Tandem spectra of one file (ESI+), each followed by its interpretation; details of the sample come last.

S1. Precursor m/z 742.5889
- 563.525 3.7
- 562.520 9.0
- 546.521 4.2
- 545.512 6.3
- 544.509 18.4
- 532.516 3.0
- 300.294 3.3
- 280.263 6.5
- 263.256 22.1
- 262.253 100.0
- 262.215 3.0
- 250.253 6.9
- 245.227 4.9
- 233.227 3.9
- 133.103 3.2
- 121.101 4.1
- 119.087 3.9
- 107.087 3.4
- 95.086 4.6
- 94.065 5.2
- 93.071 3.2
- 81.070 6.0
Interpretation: Small ions: 94.065 C6H8N+, 81.070 C6H9+. Eluted at 6.9 min.

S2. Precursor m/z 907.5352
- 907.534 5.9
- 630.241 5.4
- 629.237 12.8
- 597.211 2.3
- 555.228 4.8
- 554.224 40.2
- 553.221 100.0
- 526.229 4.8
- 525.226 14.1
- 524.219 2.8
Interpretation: Tentative composition C55H72N4NaO6+. (p = 0.51). Eluted at 6.9 min.
Structure candidates for C55H72N4O6 [M+Na]+, most likely first: Pheophytin-b, C=Cc1c(C)c2cc3nc(c4c5[nH]c(cc6nc(cc1[nH]2)C(C=O)=C6CC)c(C)c5C(=O)C4C(=O)OC)C(CCC(=O)OCC=C(C)CCCC(C)CCCC(C)CCCC(C)C)C3C (0.13); not listed (0.87)

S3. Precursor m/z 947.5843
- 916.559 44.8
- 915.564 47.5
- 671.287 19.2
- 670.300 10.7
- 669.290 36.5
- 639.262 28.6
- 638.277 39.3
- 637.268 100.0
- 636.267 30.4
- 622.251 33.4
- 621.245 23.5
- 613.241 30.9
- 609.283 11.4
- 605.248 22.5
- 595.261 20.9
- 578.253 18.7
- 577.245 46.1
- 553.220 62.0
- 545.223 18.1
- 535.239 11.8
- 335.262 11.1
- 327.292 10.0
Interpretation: Unknown. Eluted at 6.9 min.

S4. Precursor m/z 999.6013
- 657.266 20.6 <C30H45N2O12S+>
- 625.235 35.9 <C27H45O12S2+>
- 624.255 84.3 <C30H44N2O8S2+•>
- 623.249 100.0 <C31H43O11S+>
- 606.251 9.7
- 605.256 21.5 <C27H45N2O9S2+>
- 574.230 19.1 <C26H40NO11S+>
- 573.222 7.9
- 555.207 8.6
- 539.232 23.0
- 538.220 40.7
- 537.215 9.8
- 529.234 25.4
- 500.226 7.0
- 357.151 7.3
- 297.161 14.0 <C18H21N2O2+>
- 281.130 16.0
- 273.090 7.4
- 253.137 16.2 <C13H21N2OS+>
- 253.100 6.8
- 117.092 8.2
- 89.061 7.1
Interpretation: Tentative composition C52H91N2O12S2+. (p = 0.82). Eluted at 6.9 min.

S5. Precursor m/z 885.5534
- 885.555 8.3 <precursor>
- 858.560 2.9
- 857.558 4.1 <C54H73N4O5+ (loss of CO)>
- 609.262 4.1
- 608.258 26.9
- 607.255 65.7 <C35H35N4O6+>
- 606.247 14.0 <C35H34N4O6+•>
- 580.263 5.5
- 579.260 13.3 <C34H35N4O5+>
- 549.240 5.0
- 548.237 40.3
- 547.234 100.0 <C33H31N4O4+>
- 520.242 3.4
- 519.240 8.8 <C32H31N4O3+>
- 475.211 4.9
- 474.202 4.4 <C27H28N3O5+>
- 473.194 3.6
- 447.217 2.6
Interpretation: Ion C55H73N4O6+, likely [M+H]+ of C55H72N4O6; structure open. Likely class: Tetrapyrroles and derivatives. (p = 0.89). Eluted at 6.9 min.
Structure candidates for C55H72N4O6 [M+H]+, most likely first: C=CC1=C(C)C2=NC1=CC1=NC(=C(CC)C1=CO)C=c1[nH]c3c(c1C)C(=O)C(C(=O)OC)C=3C1=NC(=C2)C(C)C1CCC(=O)OCC=C(C)CCCC(C)CCCC(C)CCCC(C)C (0.30); C=CC1=C(C)C2=NC1=CC1=NC(=CC3=NC4=C(C5=NC(=C2)C(C)C5CCC(=O)OCC=C(C)CCCC(C)CCCC(C)CCCC(C)C)C(O)(C(=O)OC)C(=O)C4=C3C)C(CC)=C1C (0.07); C=CC1=C2C=C3N=C(C=c4[nH]c5c(c4C)C(=O)C(C(=O)OC)C=5C4=NC(=CC(=N2)C1=CO)C(C)C4CCC(=O)OCC=C(C)CCCC(C)CCCC(C)CCCC(C)C)C(CC)=C3C (0.04); not listed (0.59)

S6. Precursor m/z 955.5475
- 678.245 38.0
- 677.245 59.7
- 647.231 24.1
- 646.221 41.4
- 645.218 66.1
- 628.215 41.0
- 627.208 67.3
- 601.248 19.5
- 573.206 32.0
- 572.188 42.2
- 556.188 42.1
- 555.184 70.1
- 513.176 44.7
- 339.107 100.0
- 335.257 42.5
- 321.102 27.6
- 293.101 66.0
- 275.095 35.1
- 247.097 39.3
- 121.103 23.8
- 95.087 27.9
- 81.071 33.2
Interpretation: No annotation. Eluted at 7.0 min.

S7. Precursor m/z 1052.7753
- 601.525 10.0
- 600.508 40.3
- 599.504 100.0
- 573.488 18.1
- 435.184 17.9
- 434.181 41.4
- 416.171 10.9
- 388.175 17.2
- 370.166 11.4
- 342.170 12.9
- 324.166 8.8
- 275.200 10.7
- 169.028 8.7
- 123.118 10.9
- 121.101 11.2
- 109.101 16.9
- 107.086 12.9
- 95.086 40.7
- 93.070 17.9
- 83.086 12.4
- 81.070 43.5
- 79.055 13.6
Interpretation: Small ions: 109.101 C8H13+, 107.086 C8H11+, 95.086 C7H11+, 93.070 C7H9+, 83.086 C6H11+, 81.070 C6H9+, 79.055 C6H7+. Eluted at 7.0 min.

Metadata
Organism or sample type: Zea mays
MS platform: Q-Exactive
Preparation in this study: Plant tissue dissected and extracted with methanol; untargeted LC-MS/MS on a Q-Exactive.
Study design: Corn tissue was incubated with Bacillus subtilis and compared with untreated control corn. Plant tissues were dissected and extracted with methanol for untargeted LC-MS/MS profiling, with samples arranged in multi-well plates.
Sample: treatment: untreated control; material: corn plant tissue; extract: methanol
Study: Corn-Bacillus Interaction V
